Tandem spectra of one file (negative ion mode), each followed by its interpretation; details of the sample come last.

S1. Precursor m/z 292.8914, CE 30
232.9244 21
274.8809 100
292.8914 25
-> Likely inorganic or metal-containing ion. This scan alone may not settle the call. RT 20.6 min.

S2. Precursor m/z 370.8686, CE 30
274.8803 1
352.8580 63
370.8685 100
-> Likely inorganic or metal-containing ion. RT 20.6 min.

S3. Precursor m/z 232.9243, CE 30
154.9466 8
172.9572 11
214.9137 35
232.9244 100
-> Likely inorganic or metal-containing ion. RT 20.6 min.

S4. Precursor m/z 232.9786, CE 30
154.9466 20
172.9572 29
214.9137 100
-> Likely inorganic or metal-containing ion. The spectrum may be mixed. RT 20.6 min.

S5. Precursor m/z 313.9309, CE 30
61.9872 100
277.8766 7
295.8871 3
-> Likely inorganic or metal-containing ion. RT 20.6 min.

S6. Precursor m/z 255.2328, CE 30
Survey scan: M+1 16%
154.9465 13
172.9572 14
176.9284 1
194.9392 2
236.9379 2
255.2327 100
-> Ion formula probably C16H31O2-. RT 20.6 min.

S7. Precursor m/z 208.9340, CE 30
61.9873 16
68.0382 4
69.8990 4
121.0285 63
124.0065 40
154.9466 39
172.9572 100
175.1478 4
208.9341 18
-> Likely metal adduct ion. RT 20.6 min.

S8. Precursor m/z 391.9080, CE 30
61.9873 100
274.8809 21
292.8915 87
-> Likely inorganic or metal-containing ion. RT 20.6 min.

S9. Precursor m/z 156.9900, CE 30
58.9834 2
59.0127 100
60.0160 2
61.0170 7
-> Precursor loses H3PO4 to 59.0127. The spectrum may be mixed. RT 20.6 min.

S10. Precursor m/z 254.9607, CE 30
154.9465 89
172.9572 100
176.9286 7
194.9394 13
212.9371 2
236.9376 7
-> Likely inorganic or metal-containing ion. The spectrum may be mixed. RT 20.6 min.

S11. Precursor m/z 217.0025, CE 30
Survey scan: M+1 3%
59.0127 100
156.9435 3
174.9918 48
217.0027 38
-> Precursor loses C2H2O to 174.9918. Ranked ion formulas (unconfirmed): C4H11O6P2- 0.22. RT 20.6 min.

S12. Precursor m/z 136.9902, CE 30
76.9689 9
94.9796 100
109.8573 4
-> Ion formula probably C3H5O4S-. RT 20.6 min.
Peaks: 94.9796 CH3O3S-; 76.9689 CHO2S-

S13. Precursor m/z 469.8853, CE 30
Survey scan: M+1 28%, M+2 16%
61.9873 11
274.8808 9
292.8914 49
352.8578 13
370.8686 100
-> Likely inorganic or metal-containing ion. RT 20.6 min.

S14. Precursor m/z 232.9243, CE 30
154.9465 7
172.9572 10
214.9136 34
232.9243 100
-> Likely inorganic or metal-containing ion. RT 20.6 min.

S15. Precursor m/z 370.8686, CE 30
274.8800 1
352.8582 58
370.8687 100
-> Likely inorganic or metal-containing ion. RT 20.7 min.

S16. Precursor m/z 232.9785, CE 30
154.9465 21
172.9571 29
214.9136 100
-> Likely inorganic or metal-containing ion. The spectrum may be mixed. RT 20.7 min.

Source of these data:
Source: Mus musculus
Mass spectrometer: Thermo Q Exactive HF-X Orbitrap
Study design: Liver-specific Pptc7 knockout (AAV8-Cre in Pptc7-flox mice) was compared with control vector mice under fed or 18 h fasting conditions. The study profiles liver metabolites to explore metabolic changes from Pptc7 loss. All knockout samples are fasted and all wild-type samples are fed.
Sample metadata: extract: acetonitrile/methanol/water 4/4/2; genotype: wild type; material: Liver; treatment: fed (control); method: HILIC negative mode
Title: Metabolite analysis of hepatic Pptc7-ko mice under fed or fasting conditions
